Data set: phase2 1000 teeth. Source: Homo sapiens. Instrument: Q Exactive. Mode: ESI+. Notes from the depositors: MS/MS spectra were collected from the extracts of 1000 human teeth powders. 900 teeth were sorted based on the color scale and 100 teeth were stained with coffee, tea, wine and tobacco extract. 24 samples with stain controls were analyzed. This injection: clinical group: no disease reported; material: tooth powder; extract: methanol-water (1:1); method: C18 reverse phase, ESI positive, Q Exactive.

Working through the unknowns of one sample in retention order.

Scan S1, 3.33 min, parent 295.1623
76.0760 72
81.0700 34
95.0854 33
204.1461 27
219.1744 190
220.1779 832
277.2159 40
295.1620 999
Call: Ion formula probably C13H24N2NaO4+. Another ion of the same compound would help confirm this. Confidence 0.81.
Annotated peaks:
76.0760 C3H10NO+
81.0700 C6H9+
295.1620 precursor

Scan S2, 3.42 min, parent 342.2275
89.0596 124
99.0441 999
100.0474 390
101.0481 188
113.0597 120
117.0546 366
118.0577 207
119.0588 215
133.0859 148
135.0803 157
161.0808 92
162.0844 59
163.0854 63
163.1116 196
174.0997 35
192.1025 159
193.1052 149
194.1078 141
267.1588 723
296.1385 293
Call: Ion formula probably C18H32NO5+. The call may need more than this one scan. Confidence 0.67.
Annotated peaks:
99.0441 C5H7O2+
113.0597 C6H9O2+
117.0546 C5H9O3+
135.0803 C9H11O+
161.0808 C7H13O4+ (C11H19NO lost)
163.1116 C11H15O+ (C7H17NO4 lost)
267.1588 C15H23O4+ (C3H9NO lost)

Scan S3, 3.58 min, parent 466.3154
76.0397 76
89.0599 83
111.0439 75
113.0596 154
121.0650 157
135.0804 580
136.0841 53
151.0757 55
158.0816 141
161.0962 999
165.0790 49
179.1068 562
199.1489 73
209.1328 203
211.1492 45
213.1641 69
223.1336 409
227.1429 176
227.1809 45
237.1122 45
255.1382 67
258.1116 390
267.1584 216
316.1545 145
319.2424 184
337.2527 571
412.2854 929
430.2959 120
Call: Tentatively glycocholic acid, CC(CCC(=O)NCC(=O)O)C1CCC2C3C(O)CC4CC(O)CCC4(C)C3CC(O)C12C (C26H43NO6, [M+H]+). Confidence 0.63.
Annotated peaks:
76.0397 C2H6NO2+
111.0439 C6H7O2+
113.0596 C6H9O2+
121.0650 C8H9O+
135.0804 C9H11O+
151.0757 C9H11O2+
158.0816 C7H12NO3+
161.0962 C11H13O+
179.1068 C11H15O2+
199.1489 C15H19+
209.1328 C16H17+
213.1641 C16H21+
223.1336 C13H19O3+
227.1429 C16H19O+
237.1122 C13H17O4+
255.1382 C17H19O2+
267.1584 C15H23O4+ (C11H21NO2 lost)
319.2424 C24H31+ (C2H13NO6 lost)
337.2527 C24H33O+ (C2H11NO5 lost)
412.2854 C26H38NO3+ (3 H2O lost)
430.2959 C26H40NO4+ (2 H2O lost)
Possible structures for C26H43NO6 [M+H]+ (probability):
glycocholic acid, CC(CCC(=O)NCC(=O)O)C1CCC2C3C(O)CC4CC(O)CCC4(C)C3CC(O)C12C, p=0.63
CC(CCC(=O)NCC(=O)O)C1CCC2C3(O)CCC4CC(O)CCC4(C)C3CC(O)C12C, p=0.14
glycohyocholic acid, CC(CCC(=O)NCC(=O)O)C1CCC2C3C(O)C(O)C4CC(O)CCC4(C)C3CCC12C, p=0.03
other, p=0.20

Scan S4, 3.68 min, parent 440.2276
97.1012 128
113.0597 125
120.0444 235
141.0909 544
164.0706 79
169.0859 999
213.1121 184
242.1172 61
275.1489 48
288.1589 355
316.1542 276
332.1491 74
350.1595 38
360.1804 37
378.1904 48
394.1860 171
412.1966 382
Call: Ion formula probably C22H34NO8+. Confidence 0.77.
Annotated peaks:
97.1012 C7H13+
113.0597 C6H9O2+
120.0444 C7H6NO+
141.0909 C8H13O2+
164.0706 C9H10NO2+
169.0859 C9H13O3+
213.1121 C11H17O4+
242.1172 C15H16NO2+ (C7H18O6 lost)
275.1489 C13H23O6+ (C9H11NO2 lost)
288.1589 C17H22NO3+ (C5H12O5 lost)
378.1904 C20H28NO6+ (C2H6O2 lost)
394.1860 C20H28NO7+ (C2H6O lost)
412.1966 C20H30NO8+ (C2H4 lost)

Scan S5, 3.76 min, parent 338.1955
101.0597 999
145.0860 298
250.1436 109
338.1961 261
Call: C18H28NO5+; most likely C18H27NO5 as [M+H]+. No structure assigned. Confidence 0.74.
Annotated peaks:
101.0597 C5H9O2+
145.0860 C7H13O3+ (C11H15NO2 lost)
250.1436 C14H20NO3+ (C4H8O2 lost)
338.1961 precursor

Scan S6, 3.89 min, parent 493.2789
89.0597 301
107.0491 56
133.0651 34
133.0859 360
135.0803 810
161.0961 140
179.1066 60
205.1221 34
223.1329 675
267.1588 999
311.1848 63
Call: Tentatively CC(C)(c1ccc(OCCOCCOCCO)cc1)c1ccc(OCCOCCOCCO)cc1 (C27H40O8, [M+H]+). Confidence 0.52.
Annotated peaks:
107.0491 C7H7O+
135.0803 C9H11O+
161.0961 C11H13O+
179.1066 C11H15O2+
223.1329 C13H19O3+
267.1588 C15H23O4+
311.1848 C17H27O5+ (C10H14O3 lost)
Possible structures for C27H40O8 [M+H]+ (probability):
CC(C)(c1ccc(OCCOCCOCCO)cc1)c1ccc(OCCOCCOCCO)cc1, p=0.52
CCC(c1ccc(OCCOCCOCCO)cc1)c1ccc(OCCOCCOCCO)cc1, p=0.04
other, p=0.44

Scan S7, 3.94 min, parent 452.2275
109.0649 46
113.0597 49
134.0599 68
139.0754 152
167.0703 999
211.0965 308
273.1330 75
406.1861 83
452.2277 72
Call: Ion formula probably C23H34NO8+. Confidence 0.70.
Annotated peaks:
109.0649 C7H9O+
113.0597 C6H9O2+
139.0754 C8H11O2+
167.0703 C9H11O3+
211.0965 C11H15O4+
273.1330 C13H21O6+ (C10H13NO2 lost)
406.1861 C21H28NO7+ (C2H6O lost)
452.2277 precursor

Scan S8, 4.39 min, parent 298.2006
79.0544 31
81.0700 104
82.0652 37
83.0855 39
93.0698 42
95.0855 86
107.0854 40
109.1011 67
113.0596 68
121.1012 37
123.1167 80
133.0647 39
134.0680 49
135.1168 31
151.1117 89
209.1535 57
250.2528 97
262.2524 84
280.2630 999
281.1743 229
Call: Ion formula probably C16H28NO4+. Much of the strong signal is not assigned to this ion.

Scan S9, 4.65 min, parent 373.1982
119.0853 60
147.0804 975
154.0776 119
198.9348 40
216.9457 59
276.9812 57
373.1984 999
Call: Ion formula probably C20H30NaO5+. Confidence 0.87.
Annotated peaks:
119.0853 C9H11+
147.0804 C10H11O+
154.0776 C12H10+•
373.1984 precursor

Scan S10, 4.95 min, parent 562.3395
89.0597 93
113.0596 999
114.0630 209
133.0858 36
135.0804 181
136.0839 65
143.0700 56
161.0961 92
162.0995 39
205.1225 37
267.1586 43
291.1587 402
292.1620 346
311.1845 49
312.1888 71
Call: By mass alone: 135.0804 C9H11O+, 113.0596 C6H9O2+, 89.0597 C4H9O2+. No formula scored well. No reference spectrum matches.

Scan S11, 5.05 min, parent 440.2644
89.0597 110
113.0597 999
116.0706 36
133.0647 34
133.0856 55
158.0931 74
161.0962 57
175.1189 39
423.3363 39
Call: Ion formula probably C23H38NO7+. Confidence 0.79.
Annotated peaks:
89.0597 C4H9O2+
113.0597 C6H9O2+
133.0856 C6H13O3+
161.0962 C11H13O+

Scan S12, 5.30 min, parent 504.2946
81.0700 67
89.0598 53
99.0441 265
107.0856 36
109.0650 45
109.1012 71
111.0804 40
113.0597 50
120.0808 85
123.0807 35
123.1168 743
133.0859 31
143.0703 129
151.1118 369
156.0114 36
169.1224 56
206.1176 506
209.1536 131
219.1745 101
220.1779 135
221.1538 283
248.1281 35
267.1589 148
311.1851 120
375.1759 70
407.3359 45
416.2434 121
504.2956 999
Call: Ion formula probably C28H42NO7+. Confidence 0.59.
Annotated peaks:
81.0700 C6H9+
99.0441 C5H7O2+
107.0856 C8H11+
109.0650 C7H9O+
109.1012 C8H13+
111.0804 C7H11O+
113.0597 C6H9O2+
120.0808 C8H10N+
123.0807 C8H11O+
123.1168 C9H15+
143.0703 C7H11O3+
151.1118 C10H15O+
169.1224 C10H17O2+
206.1176 C12H16NO2+
209.1536 C13H21O2+
219.1745 C15H23O+
221.1538 C14H21O2+
248.1281 C14H18NO3+
267.1589 C15H23O4+
311.1851 C17H27O5+ (C11H15NO2 lost)
416.2434 C24H34NO5+ (C4H8O2 lost)
504.2956 precursor

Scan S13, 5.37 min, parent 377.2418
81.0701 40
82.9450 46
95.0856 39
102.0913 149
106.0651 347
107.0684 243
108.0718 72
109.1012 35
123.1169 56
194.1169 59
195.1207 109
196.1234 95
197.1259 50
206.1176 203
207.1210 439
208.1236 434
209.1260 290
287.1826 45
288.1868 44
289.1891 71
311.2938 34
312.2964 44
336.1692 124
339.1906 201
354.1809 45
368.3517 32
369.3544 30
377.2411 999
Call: By mass alone: 123.1169 C9H15+, 109.1012 C8H13+, 106.0651 C7H8N+, 102.0913 C5H12NO+, 95.0856 C7H11+, 81.0701 C6H9+. No formula scored well. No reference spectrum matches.

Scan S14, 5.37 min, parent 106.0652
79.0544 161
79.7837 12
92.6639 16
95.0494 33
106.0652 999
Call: Composition C7H8N+; not identified further. Confidence 0.99.
Annotated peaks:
79.0544 C6H7+ (HCN lost)
106.0652 precursor

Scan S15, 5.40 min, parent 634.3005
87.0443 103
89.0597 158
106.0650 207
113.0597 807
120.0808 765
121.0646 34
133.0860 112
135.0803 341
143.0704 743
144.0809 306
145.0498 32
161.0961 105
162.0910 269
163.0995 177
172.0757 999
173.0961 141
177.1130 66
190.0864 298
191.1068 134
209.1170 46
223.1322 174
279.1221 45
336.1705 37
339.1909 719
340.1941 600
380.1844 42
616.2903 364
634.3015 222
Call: Neutral losses: H2O to 616.2903. By mass alone: 144.0809 C10H10N+, 143.0704 C7H11O3+, 135.0803 C9H11O+, 133.0860 C6H13O3+, 120.0808 C8H10N+, 113.0597 C6H9O2+, 106.0650 C7H8N+, 89.0597 C4H9O2+, 87.0443 C4H7O2+. Possible markers: 120.0808 (phenylalanine immonium), 89.0597 (polyethylene glycol unit). No formula scored well. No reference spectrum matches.

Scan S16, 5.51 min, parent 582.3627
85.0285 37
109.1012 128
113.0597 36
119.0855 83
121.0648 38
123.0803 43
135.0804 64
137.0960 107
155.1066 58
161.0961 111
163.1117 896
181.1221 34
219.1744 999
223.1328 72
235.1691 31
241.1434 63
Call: Candidate ion formulas, none certain: C31H52NO9+ (score 0.82, explains 100%). If C31H52NO9+: fragment formulas: 241.1434 C13H21O4+, 223.1328 C13H19O3+, 219.1744 C15H23O+, 163.1117 C11H15O+, 161.0961 C11H13O+, 155.1066 C9H15O2+, 137.0960 C9H13O+, 135.0804 C9H11O+, 123.0803 C8H11O+, 119.0855 C9H11+, 109.1012 C8H13+. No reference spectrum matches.

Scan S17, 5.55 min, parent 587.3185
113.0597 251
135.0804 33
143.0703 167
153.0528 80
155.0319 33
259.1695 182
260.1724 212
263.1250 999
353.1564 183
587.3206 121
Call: By mass alone: 143.0703 C7H11O3+, 113.0597 C6H9O2+. No formula scored well. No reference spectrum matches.

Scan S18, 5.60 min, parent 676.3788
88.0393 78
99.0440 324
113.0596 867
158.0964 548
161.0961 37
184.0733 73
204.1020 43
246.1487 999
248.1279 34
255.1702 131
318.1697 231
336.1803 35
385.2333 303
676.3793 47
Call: By mass alone: 158.0964 C11H12N+, 113.0596 C6H9O2+, 99.0440 C5H7O2+, 88.0393 C3H6NO2+. No formula scored well. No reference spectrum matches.

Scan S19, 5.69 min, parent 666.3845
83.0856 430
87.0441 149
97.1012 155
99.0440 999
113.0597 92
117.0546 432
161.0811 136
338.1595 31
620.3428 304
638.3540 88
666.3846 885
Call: Ion formula probably C35H56NO11+. A better scan would help confirm this. Confidence 0.86.
Annotated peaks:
83.0856 C6H11+
87.0441 C4H7O2+
97.1012 C7H13+
99.0440 C5H7O2+
113.0597 C6H9O2+
117.0546 C5H9O3+
161.0811 C7H13O4+
620.3428 C33H50NO10+ (C2H6O lost)
638.3540 C33H52NO11+ (C2H4 lost)
666.3846 precursor
